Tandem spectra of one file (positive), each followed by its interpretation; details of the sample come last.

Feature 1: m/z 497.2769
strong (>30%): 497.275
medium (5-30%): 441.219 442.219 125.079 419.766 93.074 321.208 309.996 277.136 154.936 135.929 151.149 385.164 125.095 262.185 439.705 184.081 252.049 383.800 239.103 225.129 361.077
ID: Composition C28H43NaO4P+; not identified further. This ion alone may not settle the call. Observed at 8.2 min.

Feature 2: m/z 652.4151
strong (>30%): 184.071 511.397 [C30H55O6+]
medium (5-30%): 227.130 512.401 228.127 349.296 [C19H41O5+] 512.435 323.299 171.101 [C9H15O3+] 185.074 591.366 [C30H56O9P+ (loss of C2H7NO)] 635.278 337.348 [C23H45O+] 597.312 137.125 342.306 491.119 111.115 [C8H15+] 504.344 [C26H51NO6P+] 50.062 579.206 650.431
ID: Best ion formula, uncertain: C32H63NO10P+. This ion alone may not settle the call. Observed at 7.7 min.

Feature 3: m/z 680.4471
strong (>30%): 184.072
medium (5-30%): 677.474 185.077 678.475 680.453 [precursor] 409.175 598.335 169.202 110.062 184.108 [C6H19NO3P+] 677.291 174.994
weak (<5%): 404.305 677.206 267.262 622.037 462.968 326.176 [C20H24NO3+] 457.484 254.146 583.928 190.013
ID: Best ion formula, uncertain: C34H67NO10P+. Observed at 7.9 min.

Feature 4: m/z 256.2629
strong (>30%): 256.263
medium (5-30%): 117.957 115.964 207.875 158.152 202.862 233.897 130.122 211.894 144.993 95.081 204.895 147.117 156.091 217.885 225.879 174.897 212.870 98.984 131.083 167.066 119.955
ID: Best ion formula, uncertain: C16H34NO+. This scan alone may not settle the call. Some main peaks are unassigned, so the spectrum may be mixed. Observed at 8.0 min.

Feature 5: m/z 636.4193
strong (>30%): 495.403 [C30H55O5+] 496.405
medium (5-30%): 155.104 229.143 [C12H21O4+] 198.143 179.181 268.280 345.672 111.075 241.042 210.899 323.932 403.075 581.280 479.215 109.101 [C8H13+] 322.314 182.042 351.260 399.245 350.248 518.137
ID: Best ion formula, uncertain: C32H63NO9P+. Observed at 8.3 min.

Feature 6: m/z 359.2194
strong (>30%): 341.211 [C22H29O3+ (loss of H2O)] 201.090 [C13H13O2+]
medium (5-30%): 342.210 299.197 298.189 311.165 [C20H23O3+ (loss of C2H8O)] 326.185 257.152 [C17H21O2+] 285.149 [C18H21O3+ (loss of C4H10O)] 313.224 255.171 283.163 258.149 159.078 312.169 213.148 [C12H21O3+] 117.960 300.199 104.103 147.119 223.231 343.211
ID: Best ion formula, uncertain: C22H31O4+. Observed at 8.8 min.
Structure candidates for C22H30O4 [M+H]+, most likely first: Canrenoic acid, CC12CCC(=O)C=C1C=CC1C2CCC2(C)C1CCC2(O)CCC(=O)O, p=0.26; CCCCCc1cc2c(c(O)c1C(=O)O)C1CC(C)=CCC1C(C)(C)O2, p=0.08; delta(9)-Tetrahydrocannabinolic acid, CCCCCc1cc2c(c(O)c1C(=O)O)C1C=C(C)CCC1C(C)(C)O2, p=0.06; not listed, p=0.60

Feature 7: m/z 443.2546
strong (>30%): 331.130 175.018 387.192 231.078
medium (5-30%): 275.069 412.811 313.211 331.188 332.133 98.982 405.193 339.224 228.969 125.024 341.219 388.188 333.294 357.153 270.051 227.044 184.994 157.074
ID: Best ion formula, uncertain: C25H35N2O5+. This scan alone may not settle the call. Observed at 8.0 min.

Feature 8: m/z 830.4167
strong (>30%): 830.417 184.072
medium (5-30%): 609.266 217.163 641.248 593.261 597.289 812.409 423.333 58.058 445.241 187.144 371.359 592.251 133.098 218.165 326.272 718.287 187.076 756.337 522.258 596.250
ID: Neutral losses: H2O to 812.409. No formula scored well. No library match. Observed at 9.3 min.

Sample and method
Organism or sample type: Homo sapiens
Acquired on: maXis
Method: organic extract, maXis
Material: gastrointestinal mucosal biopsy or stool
Study: Human dataset
